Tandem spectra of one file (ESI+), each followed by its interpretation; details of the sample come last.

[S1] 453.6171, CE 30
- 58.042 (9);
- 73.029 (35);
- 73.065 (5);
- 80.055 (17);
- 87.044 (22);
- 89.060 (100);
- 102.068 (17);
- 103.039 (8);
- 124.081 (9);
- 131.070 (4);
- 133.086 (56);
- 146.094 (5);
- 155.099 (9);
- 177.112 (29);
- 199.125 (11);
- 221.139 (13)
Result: Low-mass fragments fit 103.039 C4H7O3+, 89.060 C4H9O2+, 87.044 C4H7O2+, 73.065 C4H9O+, 73.029 C3H5O2+. The spectrum may be mixed. Elutes at 9.4 min.

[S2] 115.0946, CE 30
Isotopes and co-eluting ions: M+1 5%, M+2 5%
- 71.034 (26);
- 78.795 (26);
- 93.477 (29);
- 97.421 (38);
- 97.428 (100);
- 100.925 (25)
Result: Tentative composition C6H12NO+. What was isolated is the M+1 isotope of that ion. Elutes at 9.5 min.

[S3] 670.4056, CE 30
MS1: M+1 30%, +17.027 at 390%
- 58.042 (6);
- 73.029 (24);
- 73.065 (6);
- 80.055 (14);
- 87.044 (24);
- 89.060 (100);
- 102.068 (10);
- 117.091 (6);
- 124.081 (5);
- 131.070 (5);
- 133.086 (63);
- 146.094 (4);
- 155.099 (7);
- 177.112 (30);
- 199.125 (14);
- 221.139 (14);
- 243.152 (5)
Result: Low-mass fragments fit 131.070 C6H11O3+, 117.091 C6H13O2+, 89.060 C4H9O2+, 87.044 C4H7O2+, 73.065 C4H9O+, 73.029 C3H5O2+. Candidate ion formulas, none certain: C35H61NO9P+ 0.16. Elutes at 9.4 min.

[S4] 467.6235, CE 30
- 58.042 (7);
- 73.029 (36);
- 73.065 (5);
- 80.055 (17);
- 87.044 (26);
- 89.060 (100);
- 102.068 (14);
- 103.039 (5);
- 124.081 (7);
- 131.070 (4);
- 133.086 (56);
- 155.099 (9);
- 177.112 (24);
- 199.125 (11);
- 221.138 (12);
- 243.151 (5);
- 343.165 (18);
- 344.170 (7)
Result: Likely multiply charged ion. This ion alone may not settle the call. The spectrum may be mixed. Elutes at 9.4 min.

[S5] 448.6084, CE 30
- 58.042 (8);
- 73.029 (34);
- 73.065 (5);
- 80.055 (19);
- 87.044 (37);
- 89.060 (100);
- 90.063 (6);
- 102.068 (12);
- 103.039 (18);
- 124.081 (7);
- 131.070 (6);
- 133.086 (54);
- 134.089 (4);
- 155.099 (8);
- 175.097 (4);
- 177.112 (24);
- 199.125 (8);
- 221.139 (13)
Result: Low-mass fragments fit 131.070 C6H11O3+, 103.039 C4H7O3+, 89.060 C4H9O2+, 87.044 C4H7O2+, 73.029 C3H5O2+. The spectrum may be mixed. Elutes at 9.4 min.

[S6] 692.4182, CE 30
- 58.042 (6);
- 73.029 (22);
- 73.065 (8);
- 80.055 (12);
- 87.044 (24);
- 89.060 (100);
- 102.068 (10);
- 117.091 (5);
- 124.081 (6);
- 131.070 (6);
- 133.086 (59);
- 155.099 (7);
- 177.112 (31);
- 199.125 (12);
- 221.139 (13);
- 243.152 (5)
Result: Low-mass fragments fit 131.070 C6H11O3+, 117.091 C6H13O2+, 89.060 C4H9O2+, 87.044 C4H7O2+, 73.065 C4H9O+, 73.029 C3H5O2+. The spectrum may be mixed. Elutes at 9.5 min.

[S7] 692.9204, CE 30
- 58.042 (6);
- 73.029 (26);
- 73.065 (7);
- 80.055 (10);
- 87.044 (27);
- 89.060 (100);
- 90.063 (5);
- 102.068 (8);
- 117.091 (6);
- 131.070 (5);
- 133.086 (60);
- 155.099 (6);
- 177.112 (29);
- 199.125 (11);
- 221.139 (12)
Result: Low-mass fragments fit 131.070 C6H11O3+, 117.091 C6H13O2+, 89.060 C4H9O2+, 87.044 C4H7O2+, 73.065 C4H9O+, 73.029 C3H5O2+. The spectrum may be mixed. Elutes at 9.5 min.

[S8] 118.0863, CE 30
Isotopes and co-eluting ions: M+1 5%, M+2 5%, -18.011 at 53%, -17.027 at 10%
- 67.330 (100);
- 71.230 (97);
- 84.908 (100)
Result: Tentative composition C5H12NO2+. A better scan would help confirm this. Much of the strong signal is not assigned to this ion. Elutes at 9.4 min.

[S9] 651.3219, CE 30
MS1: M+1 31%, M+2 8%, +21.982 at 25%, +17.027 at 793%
- 89.060 (27) = C4H9O2+;
- 133.086 (16);
- 149.023 (14) = C8H5O3+;
- 177.112 (6) = C8H17O4+;
- 193.049 (38) = C10H9O4+;
- 237.076 (100) = C12H13O5+;
- 238.079 (5);
- 281.102 (9) = C14H17O6+;
- 325.128 (4) = C16H21O7+
Result: Ion C30H51O15+, likely [M+H]+ of C30H50O15; structure open. Class: Benzene and substituted derivatives. Elutes at 9.5 min.

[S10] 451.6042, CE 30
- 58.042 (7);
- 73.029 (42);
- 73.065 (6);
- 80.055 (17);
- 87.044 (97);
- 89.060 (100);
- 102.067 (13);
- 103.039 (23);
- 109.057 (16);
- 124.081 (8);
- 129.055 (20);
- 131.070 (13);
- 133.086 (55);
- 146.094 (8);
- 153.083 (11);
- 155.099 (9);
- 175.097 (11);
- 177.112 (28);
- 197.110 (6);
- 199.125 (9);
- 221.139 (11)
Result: Low-mass fragments fit 131.070 C6H11O3+, 129.055 C6H9O3+, 103.039 C4H7O3+, 89.060 C4H9O2+, 87.044 C4H7O2+, 73.065 C4H9O+, 73.029 C3H5O2+. The spectrum may be mixed. Elutes at 9.5 min.

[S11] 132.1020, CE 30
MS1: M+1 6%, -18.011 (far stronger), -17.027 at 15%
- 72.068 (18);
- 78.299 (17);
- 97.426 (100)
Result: Ion formula C6H14NO2+; adduct and structure open. A better scan would help confirm this. Much of the strong signal is not assigned to this ion. Elutes at 9.4 min.

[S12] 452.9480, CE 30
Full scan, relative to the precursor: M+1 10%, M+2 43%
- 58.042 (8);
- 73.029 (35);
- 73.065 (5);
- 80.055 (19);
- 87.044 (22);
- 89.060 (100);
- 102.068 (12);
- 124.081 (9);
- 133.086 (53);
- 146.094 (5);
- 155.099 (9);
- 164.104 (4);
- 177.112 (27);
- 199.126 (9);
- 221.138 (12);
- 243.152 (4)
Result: Likely multiply charged ion. This ion alone may not settle the call. Elutes at 9.4 min.

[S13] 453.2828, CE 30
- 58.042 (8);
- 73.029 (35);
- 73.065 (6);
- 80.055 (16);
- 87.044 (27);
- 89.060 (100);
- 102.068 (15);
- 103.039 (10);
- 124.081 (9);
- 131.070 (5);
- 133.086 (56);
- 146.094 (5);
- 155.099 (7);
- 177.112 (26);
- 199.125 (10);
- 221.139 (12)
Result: Low-mass fragments fit 103.039 C4H7O3+, 89.060 C4H9O2+, 87.044 C4H7O2+, 73.065 C4H9O+, 73.029 C3H5O2+. The spectrum may be mixed. Elutes at 9.4 min.

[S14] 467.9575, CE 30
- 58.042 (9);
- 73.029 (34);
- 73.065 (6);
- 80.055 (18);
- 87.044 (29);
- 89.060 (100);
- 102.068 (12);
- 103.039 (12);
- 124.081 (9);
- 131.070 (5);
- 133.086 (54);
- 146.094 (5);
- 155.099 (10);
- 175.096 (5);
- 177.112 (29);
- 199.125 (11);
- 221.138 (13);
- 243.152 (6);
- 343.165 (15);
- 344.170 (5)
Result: Low-mass fragments fit 131.070 C6H11O3+, 103.039 C4H7O3+, 89.060 C4H9O2+, 87.044 C4H7O2+, 73.065 C4H9O+, 73.029 C3H5O2+. The spectrum may be mixed. Elutes at 9.5 min.

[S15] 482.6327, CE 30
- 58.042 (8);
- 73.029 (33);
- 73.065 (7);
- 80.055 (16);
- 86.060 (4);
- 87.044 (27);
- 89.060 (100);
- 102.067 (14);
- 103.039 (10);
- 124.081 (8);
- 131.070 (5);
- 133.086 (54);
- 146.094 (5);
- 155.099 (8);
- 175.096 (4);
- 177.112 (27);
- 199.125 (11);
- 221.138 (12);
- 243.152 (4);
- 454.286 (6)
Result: Low-mass fragments fit 131.070 C6H11O3+, 103.039 C4H7O3+, 89.060 C4H9O2+, 87.044 C4H7O2+, 73.065 C4H9O+, 73.029 C3H5O2+. The spectrum may be mixed. Elutes at 9.5 min.

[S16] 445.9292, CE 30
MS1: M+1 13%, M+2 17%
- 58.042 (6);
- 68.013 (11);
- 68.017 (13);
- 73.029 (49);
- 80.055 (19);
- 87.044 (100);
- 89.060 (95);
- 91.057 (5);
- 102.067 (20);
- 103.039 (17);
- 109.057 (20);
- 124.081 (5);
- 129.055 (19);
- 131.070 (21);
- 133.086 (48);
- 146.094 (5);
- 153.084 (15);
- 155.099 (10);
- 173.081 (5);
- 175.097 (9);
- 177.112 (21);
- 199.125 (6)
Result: Low-mass fragments fit 131.070 C6H11O3+, 129.055 C6H9O3+, 103.039 C4H7O3+, 89.060 C4H9O2+, 87.044 C4H7O2+, 73.029 C3H5O2+, 68.013 C3H2NO+. Elutes at 9.5 min.

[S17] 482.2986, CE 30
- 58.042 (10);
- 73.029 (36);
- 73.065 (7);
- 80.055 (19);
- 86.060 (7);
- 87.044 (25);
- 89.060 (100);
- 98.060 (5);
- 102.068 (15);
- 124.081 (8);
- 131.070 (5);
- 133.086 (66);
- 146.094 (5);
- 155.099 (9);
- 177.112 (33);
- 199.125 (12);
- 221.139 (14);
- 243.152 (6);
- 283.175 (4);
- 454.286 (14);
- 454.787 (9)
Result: Likely multiply charged ion. This ion alone may not settle the call. The spectrum may be mixed. Elutes at 9.5 min.

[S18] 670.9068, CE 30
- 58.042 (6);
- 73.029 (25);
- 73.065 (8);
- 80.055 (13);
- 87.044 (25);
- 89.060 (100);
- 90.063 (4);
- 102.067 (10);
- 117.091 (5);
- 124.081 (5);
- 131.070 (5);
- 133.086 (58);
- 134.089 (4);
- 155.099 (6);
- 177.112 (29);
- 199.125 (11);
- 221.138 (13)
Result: Low-mass fragments fit 131.070 C6H11O3+, 117.091 C6H13O2+, 89.060 C4H9O2+, 87.044 C4H7O2+, 73.065 C4H9O+, 73.029 C3H5O2+. The spectrum may be mixed. Elutes at 9.4 min.

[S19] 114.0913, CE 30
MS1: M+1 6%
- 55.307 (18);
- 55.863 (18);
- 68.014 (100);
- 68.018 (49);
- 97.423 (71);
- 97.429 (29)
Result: Ion formula C6H12NO+; adduct and structure open. Much of the strong signal is not assigned to this ion. Elutes at 9.5 min.

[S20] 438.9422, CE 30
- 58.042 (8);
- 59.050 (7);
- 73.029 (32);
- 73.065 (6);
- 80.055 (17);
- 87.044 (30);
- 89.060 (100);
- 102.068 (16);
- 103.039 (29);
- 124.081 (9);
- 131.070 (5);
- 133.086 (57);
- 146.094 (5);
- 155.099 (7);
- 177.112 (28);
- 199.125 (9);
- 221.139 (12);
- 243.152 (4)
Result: Low-mass fragments fit 131.070 C6H11O3+, 103.039 C4H7O3+, 89.060 C4H9O2+, 87.044 C4H7O2+, 73.065 C4H9O+, 73.029 C3H5O2+, 59.050 C3H7O+. The spectrum may be mixed. Elutes at 9.4 min.

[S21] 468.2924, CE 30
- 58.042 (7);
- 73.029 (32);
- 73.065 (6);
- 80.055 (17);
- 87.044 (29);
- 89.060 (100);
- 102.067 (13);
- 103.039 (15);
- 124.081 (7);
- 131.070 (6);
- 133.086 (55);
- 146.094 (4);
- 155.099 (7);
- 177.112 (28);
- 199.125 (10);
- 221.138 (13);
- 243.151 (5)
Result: Low-mass fragments fit 131.070 C6H11O3+, 103.039 C4H7O3+, 89.060 C4H9O2+, 87.044 C4H7O2+, 73.065 C4H9O+, 73.029 C3H5O2+. The spectrum may be mixed. Elutes at 9.5 min.

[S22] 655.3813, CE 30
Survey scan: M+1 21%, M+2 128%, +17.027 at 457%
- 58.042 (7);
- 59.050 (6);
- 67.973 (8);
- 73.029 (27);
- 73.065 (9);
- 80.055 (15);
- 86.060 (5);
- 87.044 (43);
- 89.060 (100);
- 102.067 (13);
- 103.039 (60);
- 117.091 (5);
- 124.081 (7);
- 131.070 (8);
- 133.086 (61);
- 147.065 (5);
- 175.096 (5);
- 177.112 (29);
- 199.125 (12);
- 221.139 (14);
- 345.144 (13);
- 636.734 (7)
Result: Low-mass fragments fit 147.065 C6H11O4+, 131.070 C6H11O3+, 117.091 C6H13O2+, 103.039 C4H7O3+, 89.060 C4H9O2+, 87.044 C4H7O2+, 86.060 C4H8NO+, 73.065 C4H9O+, 73.029 C3H5O2+, 59.050 C3H7O+. Elutes at 9.5 min.

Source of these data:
Acquired on: Thermo Scientific Q Exactive Plus
